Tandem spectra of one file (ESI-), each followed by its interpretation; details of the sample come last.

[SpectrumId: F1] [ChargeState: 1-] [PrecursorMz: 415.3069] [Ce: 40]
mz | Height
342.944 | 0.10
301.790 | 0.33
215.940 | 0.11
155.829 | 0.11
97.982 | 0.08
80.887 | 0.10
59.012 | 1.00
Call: Ion formula probably C23H43O6-. This scan alone may not settle the call. Elutes at 8.2 min.

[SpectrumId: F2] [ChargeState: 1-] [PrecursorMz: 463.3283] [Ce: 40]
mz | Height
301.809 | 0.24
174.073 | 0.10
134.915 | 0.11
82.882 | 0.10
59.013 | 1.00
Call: Ion formula probably C24H47O8-. This scan alone may not settle the call. Elutes at 8.2 min.

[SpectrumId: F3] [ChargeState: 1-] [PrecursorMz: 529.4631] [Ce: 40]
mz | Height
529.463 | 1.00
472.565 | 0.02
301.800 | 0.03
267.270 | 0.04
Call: Ion formula probably C35H61O3-. Elutes at 8.2 min.

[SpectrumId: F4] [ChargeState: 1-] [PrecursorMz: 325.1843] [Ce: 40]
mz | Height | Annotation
325.184 | 1.00 | C18H29O3S- (precursor)
301.814 | 0.04 | 
301.775 | 0.08 | 
183.011 | 0.36 | C8H7O3S-
76.100 | 0.03 | 
61.987 | 0.06 | 
Call: Ion formula probably C18H29O3S-. Likely class: Benzene and substituted derivatives. Confidence 0.68. Elutes at 8.2 min.

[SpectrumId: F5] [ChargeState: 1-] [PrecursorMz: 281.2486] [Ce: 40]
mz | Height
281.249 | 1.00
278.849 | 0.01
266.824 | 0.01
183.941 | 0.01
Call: Ion formula probably C18H33O2-. Elutes at 8.2 min.

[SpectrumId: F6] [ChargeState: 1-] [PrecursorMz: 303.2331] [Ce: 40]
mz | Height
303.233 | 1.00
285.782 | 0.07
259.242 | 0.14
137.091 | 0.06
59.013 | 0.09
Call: Likely formula C20H32O2 ([M-H]-, ion C20H31O2-). Elutes at 8.2 min.

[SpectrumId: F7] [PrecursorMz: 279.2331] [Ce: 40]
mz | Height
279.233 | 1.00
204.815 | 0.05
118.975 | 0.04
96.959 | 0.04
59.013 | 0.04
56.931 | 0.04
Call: Ion formula probably C18H31O2-. Elutes at 8.2 min.

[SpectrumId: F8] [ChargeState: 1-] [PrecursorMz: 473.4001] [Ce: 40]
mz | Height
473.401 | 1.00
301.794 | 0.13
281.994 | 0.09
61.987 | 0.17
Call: Ion formula probably C31H53O3-. Elutes at 8.3 min.

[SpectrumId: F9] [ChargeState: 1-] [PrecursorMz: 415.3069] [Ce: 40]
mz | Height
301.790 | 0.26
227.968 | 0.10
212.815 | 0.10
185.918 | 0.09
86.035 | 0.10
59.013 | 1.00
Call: Ion formula probably C23H43O6-. This scan alone may not settle the call. Elutes at 8.3 min.

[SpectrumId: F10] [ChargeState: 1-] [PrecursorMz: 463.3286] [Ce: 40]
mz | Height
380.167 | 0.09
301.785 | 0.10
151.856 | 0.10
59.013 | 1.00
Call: Ion formula probably C24H47O8-. This scan alone may not settle the call. Elutes at 8.3 min.

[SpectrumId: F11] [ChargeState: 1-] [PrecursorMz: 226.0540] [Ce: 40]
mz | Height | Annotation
226.054 | 0.46 | C10H12NO3S- (precursor)
207.003 | 0.13 | 
201.189 | 0.13 | 
184.043 | 0.76 | C8H10NO2S-
156.012 | 0.44 | C6H6NO2S-
141.001 | 0.29 | C6H5O2S-
95.855 | 0.12 | 
61.987 | 0.35 | 
60.974 | 0.12 | 
57.033 | 1.00 | 
Call: Ion formula probably C10H12NO3S-. The call may need more than this one scan. Confidence 0.71. Elutes at 8.3 min.

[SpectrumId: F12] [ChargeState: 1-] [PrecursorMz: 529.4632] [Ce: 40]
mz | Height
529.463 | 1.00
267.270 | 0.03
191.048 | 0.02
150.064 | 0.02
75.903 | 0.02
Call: Ion formula probably C35H61O3-. Elutes at 8.3 min.

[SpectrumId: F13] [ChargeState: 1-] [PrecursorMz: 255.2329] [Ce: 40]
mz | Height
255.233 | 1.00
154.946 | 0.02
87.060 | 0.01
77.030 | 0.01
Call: Ion formula probably C16H31O2-. Elutes at 8.3 min.

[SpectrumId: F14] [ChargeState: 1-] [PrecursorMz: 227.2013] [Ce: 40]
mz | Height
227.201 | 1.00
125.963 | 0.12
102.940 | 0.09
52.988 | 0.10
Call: Ion formula probably C14H27O2-. This scan alone may not settle the call. Elutes at 8.3 min.

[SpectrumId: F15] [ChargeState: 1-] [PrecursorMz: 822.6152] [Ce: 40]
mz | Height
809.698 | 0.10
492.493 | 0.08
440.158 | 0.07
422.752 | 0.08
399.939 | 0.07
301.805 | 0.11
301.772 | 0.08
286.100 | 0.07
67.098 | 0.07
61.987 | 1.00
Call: Ion formula probably C45H90ClNO7P-. Another ion of the same compound would help confirm this. Elutes at 8.3 min.

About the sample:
Instrument: Thermo Q Exactive HF hybrid Orbitrap
Sample metadata: run type: blank
Data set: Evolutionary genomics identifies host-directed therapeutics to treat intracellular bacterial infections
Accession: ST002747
